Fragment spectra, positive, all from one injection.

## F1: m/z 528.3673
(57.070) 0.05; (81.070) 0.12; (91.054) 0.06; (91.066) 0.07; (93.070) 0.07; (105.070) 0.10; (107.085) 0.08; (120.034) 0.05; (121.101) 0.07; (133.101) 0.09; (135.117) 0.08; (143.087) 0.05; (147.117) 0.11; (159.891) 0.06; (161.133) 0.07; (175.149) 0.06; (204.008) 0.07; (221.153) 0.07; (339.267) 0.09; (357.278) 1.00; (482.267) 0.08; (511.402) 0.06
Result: Best ion formula, uncertain: C32H50NO5+. tR 8.1 min.
Assigned peaks: 57.070 C4H9+; 81.070 C6H9+; 91.054 C7H7+; 93.070 C7H9+; 105.070 C8H9+; 107.085 C8H11+; 121.101 C9H13+; 133.101 C10H13+; 135.117 C10H15+; 147.117 C11H15+; 161.133 C12H17+; 221.153 C14H21O2+; 339.267 C24H35O+; 357.278 C24H37O2+

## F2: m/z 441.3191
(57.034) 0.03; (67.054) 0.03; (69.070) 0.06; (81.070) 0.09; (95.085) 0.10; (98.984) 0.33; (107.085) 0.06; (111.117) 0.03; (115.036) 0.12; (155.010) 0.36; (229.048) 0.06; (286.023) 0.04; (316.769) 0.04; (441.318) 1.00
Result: Small ions: 111.117 C8H15+, 107.085 C8H11+, 95.085 C7H11+, 81.070 C6H9+, 69.070 C5H9+, 67.054 C5H7+, 57.034 C3H5O+. tR 8.5 min.

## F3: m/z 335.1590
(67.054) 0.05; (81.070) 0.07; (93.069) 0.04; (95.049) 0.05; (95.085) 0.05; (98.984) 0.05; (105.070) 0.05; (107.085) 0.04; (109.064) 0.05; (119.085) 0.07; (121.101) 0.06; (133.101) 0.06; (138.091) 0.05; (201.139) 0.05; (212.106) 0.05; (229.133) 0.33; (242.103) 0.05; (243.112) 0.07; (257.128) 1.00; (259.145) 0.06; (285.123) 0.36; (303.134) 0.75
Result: C17H23N2O5+; most likely C17H22N2O5 as [M+H]+. No structure assigned. tR 4.8 min.
Assigned peaks: 67.054 C5H7+; 81.070 C6H9+; 93.069 C7H9+; 95.049 C6H7O+; 95.085 C7H11+; 105.070 C8H9+; 107.085 C8H11+; 109.064 C7H9O+; 119.085 C9H11+; 121.101 C9H13+; 133.101 C10H13+; 138.091 C8H12NO+; 201.139 C13H17N2+; 212.106 C14H14NO+; 229.133 C14H17N2O+; 243.112 C14H15N2O2+ loss of C3H8O3; 257.128 C15H17N2O2+ loss of C2H6O3; 259.145 C15H19N2O2+ loss of C2H4O3; 285.123 C16H17N2O3+ loss of CH6O2; 303.134 C16H19N2O4+ loss of CH4O

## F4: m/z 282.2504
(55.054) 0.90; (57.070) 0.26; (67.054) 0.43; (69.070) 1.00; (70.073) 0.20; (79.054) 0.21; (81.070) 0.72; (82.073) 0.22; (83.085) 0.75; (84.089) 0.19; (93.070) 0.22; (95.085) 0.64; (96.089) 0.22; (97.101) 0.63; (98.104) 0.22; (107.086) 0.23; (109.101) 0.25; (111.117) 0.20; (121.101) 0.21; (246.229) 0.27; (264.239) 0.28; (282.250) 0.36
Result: Ion formula C18H33O2+; adduct and structure open. What was isolated is the M+1 isotope of that ion. tR 6.9 min.

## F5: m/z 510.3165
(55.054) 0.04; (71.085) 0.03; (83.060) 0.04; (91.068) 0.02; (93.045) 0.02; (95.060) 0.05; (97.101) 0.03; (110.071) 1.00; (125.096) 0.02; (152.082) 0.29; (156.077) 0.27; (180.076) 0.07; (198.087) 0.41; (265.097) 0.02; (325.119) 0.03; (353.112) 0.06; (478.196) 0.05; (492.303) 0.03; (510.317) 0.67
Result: Ranked ion formulas (unconfirmed): C26H44N3O7+ 0.76. If right, neutral C26H43N3O7, [M+H]+. If C26H44N3O7+: fragments: 198.087 C8H12N3O3+, 180.076 C8H10N3O2+, 156.077 C6H10N3O2+, 152.082 C7H10N3O+, 110.071 C5H8N3+, 95.060 C5H7N2+, 55.054 C4H7+. tR 4.9 min.

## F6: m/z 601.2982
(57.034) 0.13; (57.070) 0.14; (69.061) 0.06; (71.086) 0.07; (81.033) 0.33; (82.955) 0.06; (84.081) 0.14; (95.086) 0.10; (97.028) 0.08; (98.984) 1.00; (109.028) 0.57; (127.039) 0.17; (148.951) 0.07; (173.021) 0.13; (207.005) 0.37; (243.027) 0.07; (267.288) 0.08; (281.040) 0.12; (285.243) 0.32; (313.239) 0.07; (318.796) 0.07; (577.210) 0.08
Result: Small ions: 127.039 C6H7O3+, 109.028 C6H5O2+, 97.028 C5H5O2+, 95.086 C7H11+, 84.081 C5H10N+, 81.033 C5H5O+, 71.086 C5H11+, 57.070 C4H9+, 57.034 C3H5O+. tR 7.6 min.

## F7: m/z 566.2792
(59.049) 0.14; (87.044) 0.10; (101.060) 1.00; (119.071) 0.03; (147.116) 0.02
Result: Ranked ion formulas (unconfirmed): C25H44NO13+ 0.84. If right, neutral C25H40O13, [M+NH4]+. If C25H44NO13+: main product ions: 101.060 C5H9O2+, 87.044 C4H7O2+, 59.049 C3H7O+. tR 5.8 min.

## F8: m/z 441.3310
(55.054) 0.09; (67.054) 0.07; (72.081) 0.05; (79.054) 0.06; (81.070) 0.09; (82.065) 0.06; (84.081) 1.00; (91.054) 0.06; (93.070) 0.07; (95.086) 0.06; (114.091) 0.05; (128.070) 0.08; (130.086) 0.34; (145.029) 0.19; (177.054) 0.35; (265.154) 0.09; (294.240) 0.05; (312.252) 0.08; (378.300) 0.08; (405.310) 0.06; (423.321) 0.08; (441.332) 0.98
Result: C24H45N2O5+; most likely C24H44N2O5 as [M+H]+. No structure assigned. Likely class: Carboxylic acids and derivatives. tR 5.0 min.
Assigned peaks: 55.054 C4H7+; 67.054 C5H7+; 72.081 C4H10N+; 79.054 C6H7+; 81.070 C6H9+; 82.065 C5H8N+; 84.081 C5H10N+; 91.054 C7H7+; 93.070 C7H9+; 95.086 C7H11+; 114.091 C6H12NO+; 128.070 C6H10NO2+; 130.086 C6H12NO2+; 145.029 C9H5O2+; 177.054 C10H9O3+; 312.252 C18H34NO3+; 378.300 C23H40NO3+ loss of CH5NO2; 405.310 C24H41N2O3+ loss of 2 H2O; 423.321 C24H43N2O4+ loss of H2O; 441.332 C24H45N2O5+ (precursor)

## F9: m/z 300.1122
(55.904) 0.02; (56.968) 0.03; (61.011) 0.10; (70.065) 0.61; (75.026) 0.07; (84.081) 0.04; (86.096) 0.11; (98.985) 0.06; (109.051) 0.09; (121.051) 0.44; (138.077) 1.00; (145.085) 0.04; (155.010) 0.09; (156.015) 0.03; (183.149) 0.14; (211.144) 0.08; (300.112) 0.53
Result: Ranked ion formulas (unconfirmed): C11H18N5O3S+ 0.68. If right, neutral C11H17N5O3S, [M+H]+. If C11H18N5O3S+: peaks explained: 138.077 C5H8N5+, 121.051 C5H5N4+, 109.051 C4H5N4+, 86.096 C5H12N+, 84.081 C5H10N+, 75.026 C3H7S+, 70.065 C4H8N+, 61.011 C2H5S+. tR 2.7 min.

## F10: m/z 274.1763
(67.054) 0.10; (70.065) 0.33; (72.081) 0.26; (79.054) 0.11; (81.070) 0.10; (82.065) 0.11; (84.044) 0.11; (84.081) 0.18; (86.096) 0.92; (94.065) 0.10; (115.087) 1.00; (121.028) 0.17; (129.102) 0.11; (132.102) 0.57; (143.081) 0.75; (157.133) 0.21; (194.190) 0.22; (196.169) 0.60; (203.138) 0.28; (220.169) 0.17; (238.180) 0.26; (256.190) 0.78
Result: C12H24N3O4+; most likely C12H23N3O4 as [M+H]+. No structure assigned. tR 3.2 min.
Assigned peaks: 67.054 C5H7+; 70.065 C4H8N+; 72.081 C4H10N+; 79.054 C6H7+; 81.070 C6H9+; 82.065 C5H8N+; 84.044 C4H6NO+; 84.081 C5H10N+; 86.096 C5H12N+; 94.065 C6H8N+; 115.087 C5H11N2O+; 121.028 C7H5O2+; 129.102 C6H13N2O+; 132.102 C6H14NO2+; 143.081 C6H11N2O2+; 157.133 C8H17N2O+; 203.138 C9H19N2O3+ loss of C3H5NO

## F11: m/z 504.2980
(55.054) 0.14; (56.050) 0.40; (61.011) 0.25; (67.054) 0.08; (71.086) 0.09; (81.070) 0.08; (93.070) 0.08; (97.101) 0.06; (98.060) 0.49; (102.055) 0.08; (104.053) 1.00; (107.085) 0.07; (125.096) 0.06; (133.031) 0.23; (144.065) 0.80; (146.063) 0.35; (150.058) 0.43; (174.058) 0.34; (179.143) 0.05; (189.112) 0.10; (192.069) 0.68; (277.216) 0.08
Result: C25H46NO7S+; most likely C25H45NO7S as [M+H]+. No structure assigned. tR 4.9 min.
Assigned peaks: 55.054 C4H7+; 56.050 C3H6N+; 61.011 C2H5S+; 67.054 C5H7+; 71.086 C5H11+; 81.070 C6H9+; 93.070 C7H9+; 97.101 C7H13+; 98.060 C5H8NO+; 102.055 C4H8NO2+; 104.053 C4H10NS+; 107.085 C8H11+; 125.096 C8H13O+; 133.031 C5H9O2S+; 144.065 C6H10NO3+; 146.063 C6H12NOS+; 150.058 C5H12NO2S+; 174.058 C7H12NO2S+; 179.143 C12H19O+; 189.112 C9H17O4+; 192.069 C7H14NO3S+; 277.216 C18H29O2+

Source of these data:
Source: Mus musculus
Instrument: Q Exactive
Preparation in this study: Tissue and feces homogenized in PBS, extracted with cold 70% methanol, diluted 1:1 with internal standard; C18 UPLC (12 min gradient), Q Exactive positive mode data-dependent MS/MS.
Material: feces
Extract: 70% methanol
Genotype: heterozygous Baat knockout
Project: BAAT knockout mouse metabolome
Keywords: Mouse, bile acid, BAAT
